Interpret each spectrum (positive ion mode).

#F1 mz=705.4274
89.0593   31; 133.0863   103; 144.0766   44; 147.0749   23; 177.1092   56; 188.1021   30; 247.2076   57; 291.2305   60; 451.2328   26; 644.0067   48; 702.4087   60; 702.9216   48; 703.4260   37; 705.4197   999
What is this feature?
Low-mass fragments fit 144.0766 C5H10N3O2+, 89.0593 C4H9O2+. Possible markers: 89.0593 (polyethylene glycol unit). No formula scored well. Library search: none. It comes off at 6.5 min.

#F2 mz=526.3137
86.0965   24; 88.0410   35; 98.9841   32; 155.0096   53 <C3H8O5P+>; 173.0203   21; 184.0734   999 <C5H15NO4P+>; 185.0779   56; 267.2683   31; 341.3052   429 <C21H41O3+>; 342.3091   106; 354.3012   48 <C21H40NO3+>
Which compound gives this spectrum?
A weak lead: LPS 18:0, C24H48NO9P, [M+H]+. It comes off at 6.6 min.

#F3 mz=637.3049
147.1156   91; 189.1631   23; 239.0477   35; 295.1081   25; 337.0237   376 <C11H15O8P2+>; 338.0260   38; 393.0874   502 <C15H23O8P2+>; 394.0892   78; 469.1180   93 <C21H27O8P2+>; 470.1183   24; 525.1797   369 <C25H35O8P2+>; 526.1830   110; 581.2438   999 <C29H43O8P2+ (C4H8 lost)>; 582.2452   373; 583.2514   102; 637.3053   348 <C33H51O8P2+ precursor>
Best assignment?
Best ion formula, uncertain: C33H51O8P2+. It comes off at 8.0 min.
Candidates for C33H50O8P2 [M+H]+, with the chance of each: CC(C)(C)c1ccc(OP2(=O)OCC3(CO2)COP(=O)(Oc2ccc(C(C)(C)C)cc2C(C)(C)C)OC3)c(C(C)(C)C)c1 (0.47) | not listed (0.53)

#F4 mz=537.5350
264.2692   55 <C18H34N+>; 281.2956   153 <C18H37N2+>; 282.2796   999 <C18H36NO+>; 283.2831   212; 284.2903   24; 299.3066   208 <C18H39N2O+>; 300.3081   44; 537.5347   31 <C34H69N2O2+ precursor>
What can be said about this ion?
Tentatively N-[2-(hexadecanoylamino)ethyl]hexadecanamide, CCCCCCCCCCCCCCCC(=O)NCCNC(=O)CCCCCCCCCCCCCCC or a related isomer (C34H68N2O2, [M+H]+). Likely class: Fatty Acyls. It comes off at 9.7 min.
Candidates for C34H68N2O2 [M+H]+, with the chance of each: N-[2-(hexadecanoylamino)ethyl]hexadecanamide, CCCCCCCCCCCCCCCC(=O)NCCNC(=O)CCCCCCCCCCCCCCC (0.68) | not listed (0.32)

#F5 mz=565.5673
281.2964   149 <C18H37N2+>; 282.2796   888 <C18H36NO+>; 283.2833   177; 284.2864   21; 299.3062   250 <C18H39N2O+>; 300.3084   65; 309.3258   118 <C20H41N2+>; 310.3104   999 <C20H40NO+>; 311.3140   191; 327.3371   279 <C20H43N2O+>; 328.3414   64; 565.5672   112 <C36H73N2O2+ precursor>
Best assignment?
Likely N-[2-(hexadecanoylamino)ethyl]octadecanamide, CCCCCCCCCCCCCCCCCC(=O)NCCNC(=O)CCCCCCCCCCCCCCC or a close isomer (C36H72N2O2, [M+H]+). Likely class: Fatty Acyls. It comes off at 10.1 min.
Candidates for C36H72N2O2 [M+H]+, with the chance of each: N-[2-(hexadecanoylamino)ethyl]octadecanamide, CCCCCCCCCCCCCCCCCC(=O)NCCNC(=O)CCCCCCCCCCCCCCC (0.73) | not listed (0.27)

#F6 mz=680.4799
80.9491   132; 184.8876   85; 439.2029   241 <C26H32O4P+>; 495.2649   886 <C30H40O4P+>; 496.2688   342; 497.2743   125; 551.3282   999 <C34H48O4P+>; 552.3312   401; 553.3508   93; 607.3911   890 <C38H56O4P+ (C4H11N lost)>; 608.3914   235; 609.3979   158; 663.4542   635 <C42H64O4P+ (NH3 lost)>; 664.4545   259; 677.4710   112
What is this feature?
[M+NH4]+ of C42H63O4P, probably Tris(2,4-di-tert-butylphenyl)phosphate, CC(C)(C)c1ccc(OP(=O)(Oc2ccc(C(C)(C)C)cc2C(C)(C)C)Oc2ccc(C(C)(C)C)cc2C(C)(C)C)c(C(C)(C)C)c1. Likely class: Organic phosphoric acids and derivatives. It comes off at 10.5 min.
Candidates for C42H63O4P [M+NH4]+, with the chance of each: Tris(2,4-di-tert-butylphenyl)phosphate, CC(C)(C)c1ccc(OP(=O)(Oc2ccc(C(C)(C)C)cc2C(C)(C)C)Oc2ccc(C(C)(C)C)cc2C(C)(C)C)c(C(C)(C)C)c1 (0.80) | not listed (0.20)

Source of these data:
Source: Homo sapiens
Instrument: impact
Study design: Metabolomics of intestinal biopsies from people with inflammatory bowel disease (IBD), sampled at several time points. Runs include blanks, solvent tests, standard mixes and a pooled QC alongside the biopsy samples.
Material: intestinal biopsy
Clinical group: inflammatory bowel disease
Tags: IBD, Biopsy, GNPS, metabolomics
Repository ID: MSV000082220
